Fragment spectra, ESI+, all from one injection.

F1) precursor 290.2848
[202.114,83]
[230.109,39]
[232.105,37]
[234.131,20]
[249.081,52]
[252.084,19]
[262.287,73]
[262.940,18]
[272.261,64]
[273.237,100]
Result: Best ion formula, uncertain: C20H36N+. A better scan would help confirm this. Much of the strong signal is not assigned to this ion. RT 2.0 min.

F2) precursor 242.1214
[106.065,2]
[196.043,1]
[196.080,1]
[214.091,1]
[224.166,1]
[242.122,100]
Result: Best ion formula, uncertain: C12H20NO2S+. RT 0.7 min.
Annotated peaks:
242.122 C12H20NO2S+ precursor
214.091 C10H16NO2S+
196.080 C10H14NOS+
106.065 C7H8N+

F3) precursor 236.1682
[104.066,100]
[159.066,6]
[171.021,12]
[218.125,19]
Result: Tentative formulas, best first: C11H26NO2S+, score 0.23. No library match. RT 0.4 min.

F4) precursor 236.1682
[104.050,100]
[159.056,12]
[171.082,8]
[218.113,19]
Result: Tentative formulas, best first: C11H26NO2S+, score 0.14. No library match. RT 0.2 min.

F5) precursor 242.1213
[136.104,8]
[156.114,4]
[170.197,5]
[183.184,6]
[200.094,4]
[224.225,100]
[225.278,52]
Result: Best ion formula, uncertain: C12H20NO2S+. A better scan would help confirm this. Much of the strong signal is not assigned to this ion. RT 1.9 min.

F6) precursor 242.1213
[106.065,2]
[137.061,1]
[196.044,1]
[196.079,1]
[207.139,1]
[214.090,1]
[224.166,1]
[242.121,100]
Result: Likely formula C12H19NO2S ([M+H]+, ion C12H20NO2S+). Likely class: Benzene and substituted derivatives. RT 2.1 min.
Annotated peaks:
242.121 C12H20NO2S+ precursor
214.090 C10H16NO2S+
196.079 C10H14NOS+
137.061 C8H9O2+
106.065 C7H8N+

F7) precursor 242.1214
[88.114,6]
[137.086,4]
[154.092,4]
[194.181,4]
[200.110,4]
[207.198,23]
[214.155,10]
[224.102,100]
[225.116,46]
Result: Best ion formula, uncertain: C12H20NO2S+. A better scan would help confirm this. Much of the strong signal is not assigned to this ion. RT 2.3 min.

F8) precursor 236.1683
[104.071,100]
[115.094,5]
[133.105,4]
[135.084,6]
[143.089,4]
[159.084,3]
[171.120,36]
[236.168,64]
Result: Tentative formulas, best first: C11H26NO2S+, score 0.89. Top candidate: [M+H]+ of C11H25NO2S. If C11H26NO2S+: fragment formulas: 171.120 C10H19S+, 143.089 C8H15S+, 135.084 C6H15OS+, 133.105 C7H17S+, 104.071 C4H10NO2+. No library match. RT 0.6 min.

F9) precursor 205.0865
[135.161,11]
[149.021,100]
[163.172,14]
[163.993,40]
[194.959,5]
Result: Best ion formula, uncertain: C12H13O3+. Much of the strong signal is not assigned to this ion. RT 0.3 min.

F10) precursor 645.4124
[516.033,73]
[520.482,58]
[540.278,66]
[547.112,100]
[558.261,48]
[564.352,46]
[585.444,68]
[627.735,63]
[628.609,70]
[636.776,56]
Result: Best ion formula, uncertain: C36H57N2O8+. This ion alone may not settle the call. Much of the strong signal is not assigned to this ion. RT 2.3 min.

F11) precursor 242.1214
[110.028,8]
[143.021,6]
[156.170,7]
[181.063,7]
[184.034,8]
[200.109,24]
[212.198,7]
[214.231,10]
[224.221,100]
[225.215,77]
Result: Best ion formula, uncertain: C12H20NO2S+. A better scan would help confirm this. Much of the strong signal is not assigned to this ion. RT 1.7 min.

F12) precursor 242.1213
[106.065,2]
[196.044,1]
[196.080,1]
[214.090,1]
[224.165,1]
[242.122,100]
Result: Likely formula C12H19NO2S ([M+H]+, ion C12H20NO2S+). Likely class: Benzene and substituted derivatives. RT 1.1 min.
Annotated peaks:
242.122 C12H20NO2S+ precursor
214.090 C10H16NO2S+
196.080 C10H14NOS+
106.065 C7H8N+

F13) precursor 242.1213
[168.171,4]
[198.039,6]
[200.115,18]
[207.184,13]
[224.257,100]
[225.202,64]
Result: Best ion formula, uncertain: C12H20NO2S+. A better scan would help confirm this. Much of the strong signal is not assigned to this ion. RT 1.3 min.

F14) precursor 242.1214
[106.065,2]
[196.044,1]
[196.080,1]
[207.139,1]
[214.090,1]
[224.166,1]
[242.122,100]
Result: Likely formula C12H19NO2S ([M+H]+, ion C12H20NO2S+). A better scan would help confirm this. RT 1.7 min.
Annotated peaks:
242.122 C12H20NO2S+ precursor
214.090 C10H16NO2S+
196.080 C10H14NOS+
106.065 C7H8N+

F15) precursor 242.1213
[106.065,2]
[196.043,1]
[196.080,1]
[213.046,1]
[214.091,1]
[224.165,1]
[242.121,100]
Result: Likely formula C12H19NO2S ([M+H]+, ion C12H20NO2S+). A better scan would help confirm this. RT 1.3 min.
Annotated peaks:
242.121 C12H20NO2S+ precursor
214.091 C10H16NO2S+
196.080 C10H14NOS+
106.065 C7H8N+

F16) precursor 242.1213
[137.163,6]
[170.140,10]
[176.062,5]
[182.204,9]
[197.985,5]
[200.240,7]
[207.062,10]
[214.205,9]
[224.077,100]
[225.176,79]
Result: Best ion formula, uncertain: C12H20NO2S+. A better scan would help confirm this. Much of the strong signal is not assigned to this ion. RT 2.1 min.

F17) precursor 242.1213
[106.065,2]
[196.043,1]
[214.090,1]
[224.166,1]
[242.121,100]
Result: Best ion formula, uncertain: C12H20NO2S+. Likely class: Benzene and substituted derivatives. RT 0.9 min.
Annotated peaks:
242.121 C12H20NO2S+ precursor
214.090 C10H16NO2S+
106.065 C7H8N+

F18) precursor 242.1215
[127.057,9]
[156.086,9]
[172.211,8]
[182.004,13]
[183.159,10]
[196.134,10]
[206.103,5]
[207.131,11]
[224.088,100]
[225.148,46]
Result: Likely formula C12H19NO2S ([M+H]+, ion C12H20NO2S+). A better scan would help confirm this. RT 0.1 min.
Annotated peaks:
224.088 C12H16O2S+•
196.134 C11H18NO2+
127.057 C7H11S+

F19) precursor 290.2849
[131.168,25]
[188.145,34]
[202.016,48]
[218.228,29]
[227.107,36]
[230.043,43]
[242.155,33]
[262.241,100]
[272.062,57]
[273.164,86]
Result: Best ion formula, uncertain: C20H36N+. A better scan would help confirm this. Much of the strong signal is not assigned to this ion. RT 1.0 min.

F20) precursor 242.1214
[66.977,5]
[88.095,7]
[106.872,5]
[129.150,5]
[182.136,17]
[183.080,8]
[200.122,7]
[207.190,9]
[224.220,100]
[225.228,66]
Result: Best ion formula, uncertain: C12H20NO2S+. A better scan would help confirm this. Much of the strong signal is not assigned to this ion. RT 0.8 min.

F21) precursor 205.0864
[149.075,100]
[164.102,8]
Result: Reads as inorganic or metal-containing ion. A better scan would help confirm this. RT 1.1 min.

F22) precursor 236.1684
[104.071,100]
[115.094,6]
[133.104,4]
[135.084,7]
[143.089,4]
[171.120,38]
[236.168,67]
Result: Tentative formulas, best first: C11H26NO2S+, score 0.88. Top candidate: [M+H]+ of C11H25NO2S. If C11H26NO2S+: main product ions: 171.120 C10H19S+, 143.089 C8H15S+, 135.084 C6H15OS+, 104.071 C4H10NO2+. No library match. RT 0.8 min.

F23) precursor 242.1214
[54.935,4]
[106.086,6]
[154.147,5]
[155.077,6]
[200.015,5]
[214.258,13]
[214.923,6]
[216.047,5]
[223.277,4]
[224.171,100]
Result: Best ion formula, uncertain: C12H20NO2S+. A better scan would help confirm this. Much of the strong signal is not assigned to this ion. RT 0.4 min.

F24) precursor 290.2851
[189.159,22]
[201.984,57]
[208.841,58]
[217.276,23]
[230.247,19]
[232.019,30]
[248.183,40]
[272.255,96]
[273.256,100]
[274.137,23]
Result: Best ion formula, uncertain: C20H36N+. Much of the strong signal is not assigned to this ion. RT 0.8 min.

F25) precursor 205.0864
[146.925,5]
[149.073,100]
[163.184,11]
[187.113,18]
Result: Reads as inorganic or metal-containing ion. A better scan would help confirm this. RT 2.2 min.

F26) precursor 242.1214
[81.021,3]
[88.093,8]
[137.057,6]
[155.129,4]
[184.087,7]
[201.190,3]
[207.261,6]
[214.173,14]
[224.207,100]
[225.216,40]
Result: Best ion formula, uncertain: C12H20NO2S+. A better scan would help confirm this. Much of the strong signal is not assigned to this ion. RT 0.6 min.

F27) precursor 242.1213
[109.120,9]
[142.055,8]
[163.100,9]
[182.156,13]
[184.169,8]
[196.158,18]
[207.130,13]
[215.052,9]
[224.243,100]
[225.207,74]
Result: Best ion formula, uncertain: C12H20NO2S+. A better scan would help confirm this. Much of the strong signal is not assigned to this ion. RT 1.5 min.

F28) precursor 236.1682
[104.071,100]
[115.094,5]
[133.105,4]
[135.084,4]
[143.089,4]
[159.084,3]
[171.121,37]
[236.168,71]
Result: Tentative formulas, best first: C11H26NO2S+, score 0.89. Top candidate: [M+H]+ of C11H25NO2S. If C11H26NO2S+: main product ions: 171.121 C10H19S+, 143.089 C8H15S+, 135.084 C6H15OS+, 133.105 C7H17S+, 104.071 C4H10NO2+. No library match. RT 0.4 min.

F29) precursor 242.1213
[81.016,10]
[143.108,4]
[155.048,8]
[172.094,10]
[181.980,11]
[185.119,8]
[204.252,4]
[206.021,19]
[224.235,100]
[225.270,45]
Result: Best ion formula, uncertain: C12H20NO2S+. A better scan would help confirm this. Much of the strong signal is not assigned to this ion. RT 1.0 min.

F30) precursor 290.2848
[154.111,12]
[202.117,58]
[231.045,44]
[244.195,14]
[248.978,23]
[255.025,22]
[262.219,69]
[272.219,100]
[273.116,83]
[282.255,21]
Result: Best ion formula, uncertain: C20H36N+. A better scan would help confirm this. Much of the strong signal is not assigned to this ion. RT 1.4 min.

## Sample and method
Sample origin: Homo sapiens
Acquired on: LTQ Orbitrap Velos
Material: cultured cells (lipid extract)
Dose: 5 uM
Method: positive ion mode lipidomics, LC-MS/MS
Time: 72 h
Strain: Huh7 cell line
Dataset: A global lipid map defines a network essential for Zika virus replication
Repository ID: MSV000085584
